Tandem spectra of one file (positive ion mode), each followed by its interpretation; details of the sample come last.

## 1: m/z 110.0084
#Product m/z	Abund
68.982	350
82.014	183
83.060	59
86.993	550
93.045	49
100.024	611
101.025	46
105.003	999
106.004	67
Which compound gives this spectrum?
Probably not a sample metabolite as such: magnesium adduct ion, MgC3H4NO2+. Eluted at 0.2 min.

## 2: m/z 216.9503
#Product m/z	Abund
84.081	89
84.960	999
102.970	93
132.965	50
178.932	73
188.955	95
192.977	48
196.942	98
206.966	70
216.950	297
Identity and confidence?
Likely inorganic or metal-containing ion. Eluted at 0.2 min.

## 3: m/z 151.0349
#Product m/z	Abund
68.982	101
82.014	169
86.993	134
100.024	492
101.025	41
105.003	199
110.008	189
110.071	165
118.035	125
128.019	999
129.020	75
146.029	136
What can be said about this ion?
Probably not a sample metabolite as such: magnesium adduct ion, MgC5H7N2O2+. Eluted at 0.2 min.

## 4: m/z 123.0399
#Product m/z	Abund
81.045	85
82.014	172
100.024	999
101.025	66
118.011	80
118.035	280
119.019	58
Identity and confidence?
Probably not a sample metabolite as such: magnesium adduct ion, MgC4H7N2O+. Eluted at 0.2 min.

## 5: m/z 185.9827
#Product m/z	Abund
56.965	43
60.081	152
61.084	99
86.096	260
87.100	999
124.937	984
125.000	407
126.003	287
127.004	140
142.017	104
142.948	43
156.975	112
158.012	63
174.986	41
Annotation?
Likely inorganic or metal-containing ion. This scan alone may not settle the call. Eluted at 0.2 min.

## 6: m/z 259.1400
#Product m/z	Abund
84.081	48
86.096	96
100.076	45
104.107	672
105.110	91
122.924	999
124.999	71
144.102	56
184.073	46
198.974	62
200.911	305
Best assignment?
Low-mass fragments fit 144.102 C7H14NO2+, 104.107 C5H14NO+, 86.096 C5H12N+. Commonly read as 104.107 (choline), though other structures fit. Formula: undetermined. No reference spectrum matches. Eluted at 0.2 min.

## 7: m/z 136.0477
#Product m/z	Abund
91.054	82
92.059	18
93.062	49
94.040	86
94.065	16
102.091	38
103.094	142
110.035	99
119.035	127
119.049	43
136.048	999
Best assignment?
Low-mass fragments fit 94.040 C4H4N3+. Formula: undetermined. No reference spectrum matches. Eluted at 0.2 min.

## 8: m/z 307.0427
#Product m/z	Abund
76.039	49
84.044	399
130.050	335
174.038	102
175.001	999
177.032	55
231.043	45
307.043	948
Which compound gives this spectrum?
Mass differences fit C5H8O4 to 175.001. Low-mass fragments fit 130.050 C5H8NO3+, 84.044 C4H6NO+. Commonly read as 84.044 (glutamate or glutamine fragment), though other structures fit. Tentative formulas, best first: C8H12N4O7P+ (78% of fragment height). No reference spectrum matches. Eluted at 0.3 min.

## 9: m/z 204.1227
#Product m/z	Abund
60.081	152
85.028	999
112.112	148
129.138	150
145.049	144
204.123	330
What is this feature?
Tentatively Acetylcarnitine, CC(=O)OC(CC(=O)O)C[N+](C)(C)C or a related isomer (C9H18NO4, [M]+). Eluted at 0.3 min.
Annotated peaks: 60.081 C3H10N+; 85.028 C4H5O2+; 112.112 C7H14N+ (C2H4O4 lost); 145.049 C6H9O4+ (C3H9N lost); 204.123 C9H18NO4+ (precursor)
Ranked candidates for C9H18NO4 [M+H]+: Acetylcarnitine, CC(=O)OC(CC(=O)O)C[N+](C)(C)C: 30%; other: 70%

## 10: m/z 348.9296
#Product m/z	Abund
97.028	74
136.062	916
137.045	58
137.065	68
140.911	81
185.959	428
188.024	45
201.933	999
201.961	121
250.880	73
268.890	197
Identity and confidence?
Likely inorganic or metal-containing ion. Eluted at 0.3 min.

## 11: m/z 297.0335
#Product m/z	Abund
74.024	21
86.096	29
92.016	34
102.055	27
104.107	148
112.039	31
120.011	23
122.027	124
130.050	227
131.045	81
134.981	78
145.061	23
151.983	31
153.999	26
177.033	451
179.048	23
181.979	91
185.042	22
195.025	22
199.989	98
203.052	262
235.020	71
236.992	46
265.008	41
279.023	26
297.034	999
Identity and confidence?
Tentative composition C7H15NaO9P+. Another ion of the same compound would help confirm this. Eluted at 0.3 min.

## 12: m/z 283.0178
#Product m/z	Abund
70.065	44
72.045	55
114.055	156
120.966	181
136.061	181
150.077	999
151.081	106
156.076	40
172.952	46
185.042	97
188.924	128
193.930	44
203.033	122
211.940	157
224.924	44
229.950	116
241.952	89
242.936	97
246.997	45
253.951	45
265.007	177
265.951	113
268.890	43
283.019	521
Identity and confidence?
C6H13NaO9P+; most likely C6H13O9P as [M+Na]+. No structure assigned. Much of the strong signal is not assigned to this ion. Eluted at 0.3 min.

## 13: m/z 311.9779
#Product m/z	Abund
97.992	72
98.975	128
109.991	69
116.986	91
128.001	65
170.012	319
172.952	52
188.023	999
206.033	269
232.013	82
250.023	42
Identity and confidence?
Likely metal adduct ion. Eluted at 0.3 min.

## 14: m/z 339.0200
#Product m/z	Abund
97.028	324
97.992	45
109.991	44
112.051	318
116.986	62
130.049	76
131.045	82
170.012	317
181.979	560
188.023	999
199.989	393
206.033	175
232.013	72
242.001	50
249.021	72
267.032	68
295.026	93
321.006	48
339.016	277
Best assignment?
Low-mass fragments fit 130.049 C5H8NO3+, 112.051 C4H6N3O+, 97.028 C5H5O2+. Formula: undetermined. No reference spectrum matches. Eluted at 0.3 min.

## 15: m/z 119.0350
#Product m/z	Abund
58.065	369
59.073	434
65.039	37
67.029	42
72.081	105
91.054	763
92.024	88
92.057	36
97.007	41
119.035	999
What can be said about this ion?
The ion is C5H3N4+. Another ion of the same compound would help confirm this. Eluted at 0.3 min.

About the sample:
Species: Mus musculus
Acquired on: Q Exactive
Study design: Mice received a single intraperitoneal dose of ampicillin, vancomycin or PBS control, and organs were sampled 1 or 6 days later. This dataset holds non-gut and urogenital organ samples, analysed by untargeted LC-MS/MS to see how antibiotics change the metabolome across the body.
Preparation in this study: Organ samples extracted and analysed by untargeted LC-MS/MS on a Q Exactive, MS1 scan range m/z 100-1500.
Run details: material: brain; sex: female
Project: ABX 3D Mouse Plates 22-28
Repository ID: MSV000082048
